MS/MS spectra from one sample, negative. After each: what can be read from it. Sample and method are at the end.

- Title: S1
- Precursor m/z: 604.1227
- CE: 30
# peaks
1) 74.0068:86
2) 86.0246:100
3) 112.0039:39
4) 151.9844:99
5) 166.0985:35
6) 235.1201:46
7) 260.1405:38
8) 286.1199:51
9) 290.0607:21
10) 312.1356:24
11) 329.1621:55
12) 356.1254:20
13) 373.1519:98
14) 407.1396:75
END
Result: By mass alone: 112.0039 C4H2NO3-, 86.0246 C3H4NO2-. No formula scored well. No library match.

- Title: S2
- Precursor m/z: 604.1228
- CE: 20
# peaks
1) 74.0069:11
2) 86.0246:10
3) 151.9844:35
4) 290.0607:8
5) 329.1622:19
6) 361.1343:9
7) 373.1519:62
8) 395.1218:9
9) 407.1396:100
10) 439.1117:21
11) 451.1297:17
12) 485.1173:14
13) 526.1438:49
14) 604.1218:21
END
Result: Best ion formula, uncertain: C22H30N5O9S3-. Confidence 0.56.

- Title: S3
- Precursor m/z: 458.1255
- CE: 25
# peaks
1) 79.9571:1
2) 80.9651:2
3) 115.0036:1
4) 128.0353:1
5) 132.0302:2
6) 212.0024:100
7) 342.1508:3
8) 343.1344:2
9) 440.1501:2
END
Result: Tentative formulas, best first: C18H24N3O9S- 0.32. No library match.

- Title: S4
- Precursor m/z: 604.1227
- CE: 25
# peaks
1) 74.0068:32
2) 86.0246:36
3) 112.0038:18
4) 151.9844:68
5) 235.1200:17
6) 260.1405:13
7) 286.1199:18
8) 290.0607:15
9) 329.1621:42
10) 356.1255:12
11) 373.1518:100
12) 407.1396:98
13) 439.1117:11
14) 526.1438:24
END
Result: By mass alone: 112.0038 C4H2NO3-, 86.0246 C3H4NO2-. No formula scored well. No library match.

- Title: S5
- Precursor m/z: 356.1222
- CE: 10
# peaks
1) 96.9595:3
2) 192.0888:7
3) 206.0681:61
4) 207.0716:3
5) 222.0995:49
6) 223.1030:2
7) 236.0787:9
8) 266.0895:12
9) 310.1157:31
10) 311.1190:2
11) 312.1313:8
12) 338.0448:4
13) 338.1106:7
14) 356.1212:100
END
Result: Mass differences fit H2O to 338.1106, CO2 to 312.1313, CH2O2 to 310.1157. No formula scored well. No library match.

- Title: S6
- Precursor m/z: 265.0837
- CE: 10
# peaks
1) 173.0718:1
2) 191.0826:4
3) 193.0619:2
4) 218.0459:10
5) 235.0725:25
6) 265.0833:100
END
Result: Mass differences fit CH2O to 235.0725, C2H2O3 to 191.0826. Assigned ions: 235.0725 C11H11N2O4-, 218.0459 C11H8NO4-, 191.0826 C10H11N2O2-. Ion C12H13N2O5-, likely [M-H]- of C12H14N2O5; structure open. Confidence 0.79.

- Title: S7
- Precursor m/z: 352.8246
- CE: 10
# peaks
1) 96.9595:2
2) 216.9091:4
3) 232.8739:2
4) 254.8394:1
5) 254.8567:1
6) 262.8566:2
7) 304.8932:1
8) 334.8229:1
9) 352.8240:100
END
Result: Reads as inorganic or metal-containing ion. Confidence 0.80.

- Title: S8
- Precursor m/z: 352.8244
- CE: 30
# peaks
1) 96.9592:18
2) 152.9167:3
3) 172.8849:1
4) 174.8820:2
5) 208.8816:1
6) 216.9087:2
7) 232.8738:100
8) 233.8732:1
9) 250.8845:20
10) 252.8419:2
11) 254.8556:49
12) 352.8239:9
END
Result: Reads as inorganic or metal-containing ion. Confidence 0.80.

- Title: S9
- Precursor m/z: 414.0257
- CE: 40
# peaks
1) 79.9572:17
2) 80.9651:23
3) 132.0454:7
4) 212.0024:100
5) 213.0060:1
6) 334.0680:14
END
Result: Mass differences fit SO3 to 334.0680. Tentative formulas, best first: C14H12N3O10S- 0.29. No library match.

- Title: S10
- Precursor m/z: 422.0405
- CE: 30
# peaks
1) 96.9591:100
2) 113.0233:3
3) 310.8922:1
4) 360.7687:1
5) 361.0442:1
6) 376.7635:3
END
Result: Reads as inorganic or metal-containing ion. Confidence 0.80.

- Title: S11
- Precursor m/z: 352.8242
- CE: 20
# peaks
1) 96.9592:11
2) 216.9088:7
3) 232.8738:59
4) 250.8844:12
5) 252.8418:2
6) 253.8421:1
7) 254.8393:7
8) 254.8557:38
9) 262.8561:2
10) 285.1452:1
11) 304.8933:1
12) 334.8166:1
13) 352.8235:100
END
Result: Reads as inorganic or metal-containing ion. Confidence 0.80.

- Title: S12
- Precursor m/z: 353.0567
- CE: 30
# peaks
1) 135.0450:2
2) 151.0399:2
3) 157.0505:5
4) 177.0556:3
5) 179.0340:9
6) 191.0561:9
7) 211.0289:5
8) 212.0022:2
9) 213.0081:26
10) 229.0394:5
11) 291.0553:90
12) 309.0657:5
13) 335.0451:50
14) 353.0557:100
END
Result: Mass differences fit H2O to 335.0451. Tentative formulas, best first: C13H13N4O6S- 0.47; C12H17O10S- 0.15. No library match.

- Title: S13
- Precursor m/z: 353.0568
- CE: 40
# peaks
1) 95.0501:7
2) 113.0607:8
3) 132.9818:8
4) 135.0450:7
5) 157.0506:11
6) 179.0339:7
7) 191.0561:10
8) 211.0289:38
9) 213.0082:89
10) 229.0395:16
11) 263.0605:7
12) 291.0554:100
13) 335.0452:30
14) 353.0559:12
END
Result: Mass differences fit H2O to 335.0452. Tentative formulas, best first: C13H13N4O6S- 0.54; C14H14N2O7P- 0.21. Top candidate: [M-H]- of C13H14N4O6S. If C13H13N4O6S-: assigned ions: 335.0452 C13H11N4O5S-, 291.0554 C12H11N4O3S-, 213.0082 C6H5N4O3S-. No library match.

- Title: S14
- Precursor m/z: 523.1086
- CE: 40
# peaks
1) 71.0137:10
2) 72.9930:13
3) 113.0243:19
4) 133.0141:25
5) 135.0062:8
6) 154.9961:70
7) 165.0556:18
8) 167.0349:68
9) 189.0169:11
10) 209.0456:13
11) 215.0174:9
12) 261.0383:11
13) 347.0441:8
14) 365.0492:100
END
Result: By mass alone: 113.0243 C5H5O3-, 72.9930 C2HO3-, 71.0137 C3H3O2-. Possible markers: 113.0243 (hexuronic acid or hexose fragment). No formula scored well. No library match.

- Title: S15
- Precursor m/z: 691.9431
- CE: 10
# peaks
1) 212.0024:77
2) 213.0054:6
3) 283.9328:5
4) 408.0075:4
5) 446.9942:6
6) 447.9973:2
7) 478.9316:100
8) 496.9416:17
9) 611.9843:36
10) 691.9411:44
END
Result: Reads as inorganic or metal-containing ion. Confidence 0.80.

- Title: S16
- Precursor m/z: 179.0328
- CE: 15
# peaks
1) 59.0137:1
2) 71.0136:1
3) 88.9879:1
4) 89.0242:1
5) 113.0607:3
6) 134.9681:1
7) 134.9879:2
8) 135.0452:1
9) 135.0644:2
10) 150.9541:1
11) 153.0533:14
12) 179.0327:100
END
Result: By mass alone: 71.0136 C3H3O2-, 59.0137 C2H3O2-. No formula scored well. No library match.

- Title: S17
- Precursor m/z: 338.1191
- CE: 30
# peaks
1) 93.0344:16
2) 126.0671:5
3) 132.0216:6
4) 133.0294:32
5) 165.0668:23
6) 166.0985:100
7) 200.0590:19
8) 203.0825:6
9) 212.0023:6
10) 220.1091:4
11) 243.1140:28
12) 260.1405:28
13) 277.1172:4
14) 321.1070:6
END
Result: Main product ions: 260.1405 C14H18N3O2-, 243.1140 C14H15N2O2-, 166.0985 C8H12N3O-, 165.0668 C8H9N2O2-, 133.0294 C8H5O2-, 93.0344 C6H5O-. [M-H]- of C15H21N3O4S; best candidate, uncertain: CC1(C)SC(CNC(=O)C(N)c2ccc(O)cc2)NC1C(=O)O. Confidence 0.51.
Chance of each structure for C15H21N3O4S [M-H]-: CC1(C)SC(CNC(=O)C(N)c2ccc(O)cc2)NC1C(=O)O: 0.51 | something else: 0.49

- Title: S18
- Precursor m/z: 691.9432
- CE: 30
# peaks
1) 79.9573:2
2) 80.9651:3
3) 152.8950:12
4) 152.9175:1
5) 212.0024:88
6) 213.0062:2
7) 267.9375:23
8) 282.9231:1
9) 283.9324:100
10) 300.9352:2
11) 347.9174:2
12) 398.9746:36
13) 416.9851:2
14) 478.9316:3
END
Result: Reads as inorganic or metal-containing ion. Confidence 0.80.

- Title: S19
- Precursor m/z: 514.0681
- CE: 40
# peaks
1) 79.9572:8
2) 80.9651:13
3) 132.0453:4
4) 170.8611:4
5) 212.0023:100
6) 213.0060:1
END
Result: Tentative formulas, best first: C20H20NO13S- 0.09. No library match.

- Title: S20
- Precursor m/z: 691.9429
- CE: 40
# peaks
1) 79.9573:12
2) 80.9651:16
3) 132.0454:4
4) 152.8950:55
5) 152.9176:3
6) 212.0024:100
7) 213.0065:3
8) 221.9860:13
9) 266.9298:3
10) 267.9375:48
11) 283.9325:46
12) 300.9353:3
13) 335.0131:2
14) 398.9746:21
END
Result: Reads as inorganic or metal-containing ion. Confidence 0.80.

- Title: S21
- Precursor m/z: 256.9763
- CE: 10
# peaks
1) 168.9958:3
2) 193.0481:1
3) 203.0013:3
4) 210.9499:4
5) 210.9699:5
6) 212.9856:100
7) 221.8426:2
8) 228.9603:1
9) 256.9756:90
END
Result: Mass differences fit CO2 to 212.9856. Best ion formula, uncertain: C7H6NaO7S-. This ion alone may not settle the call.

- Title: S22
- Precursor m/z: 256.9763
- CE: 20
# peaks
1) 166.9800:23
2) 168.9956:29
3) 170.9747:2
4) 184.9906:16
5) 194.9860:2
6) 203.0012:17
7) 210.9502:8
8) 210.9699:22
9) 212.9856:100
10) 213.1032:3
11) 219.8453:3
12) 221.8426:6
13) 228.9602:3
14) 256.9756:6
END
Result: Reads as inorganic or metal-containing ion. Confidence 0.80.

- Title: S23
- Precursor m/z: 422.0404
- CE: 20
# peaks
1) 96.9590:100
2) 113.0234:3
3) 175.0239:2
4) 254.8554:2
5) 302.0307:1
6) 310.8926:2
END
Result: Reads as inorganic or metal-containing ion. Confidence 0.80.

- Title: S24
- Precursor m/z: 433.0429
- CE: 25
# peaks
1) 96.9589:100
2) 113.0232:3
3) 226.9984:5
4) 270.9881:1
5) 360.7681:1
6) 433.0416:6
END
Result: Reads as inorganic or metal-containing ion. Confidence 0.80.

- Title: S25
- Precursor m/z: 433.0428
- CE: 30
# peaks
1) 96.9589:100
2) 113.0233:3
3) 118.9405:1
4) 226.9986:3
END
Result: Reads as inorganic or metal-containing ion. Confidence 0.80.

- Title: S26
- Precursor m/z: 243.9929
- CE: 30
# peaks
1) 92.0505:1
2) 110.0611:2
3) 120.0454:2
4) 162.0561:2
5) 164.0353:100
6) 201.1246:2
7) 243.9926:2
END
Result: Mass differences fit SO3 to 164.0353. Ion C8H6NO6S-, likely [M-H]- of C8H7NO6S; structure open. Confidence 0.81.

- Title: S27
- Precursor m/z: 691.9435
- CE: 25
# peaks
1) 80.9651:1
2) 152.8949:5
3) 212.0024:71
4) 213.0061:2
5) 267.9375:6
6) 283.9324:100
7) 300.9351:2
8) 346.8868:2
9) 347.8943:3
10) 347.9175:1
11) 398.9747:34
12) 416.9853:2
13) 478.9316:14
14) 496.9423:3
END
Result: Reads as inorganic or metal-containing ion. Confidence 0.80.

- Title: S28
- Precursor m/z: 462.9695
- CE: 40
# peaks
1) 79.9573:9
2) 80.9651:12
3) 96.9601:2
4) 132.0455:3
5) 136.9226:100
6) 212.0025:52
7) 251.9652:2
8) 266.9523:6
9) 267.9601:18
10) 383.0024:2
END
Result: Reads as inorganic or metal-containing ion. Confidence 0.80.

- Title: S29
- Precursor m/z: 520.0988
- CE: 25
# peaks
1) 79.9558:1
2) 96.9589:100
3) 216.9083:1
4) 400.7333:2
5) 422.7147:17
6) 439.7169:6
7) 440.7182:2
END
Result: Reads as inorganic or metal-containing ion. Confidence 0.80.

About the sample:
Species named by the depositors: Homo sapiens
Study: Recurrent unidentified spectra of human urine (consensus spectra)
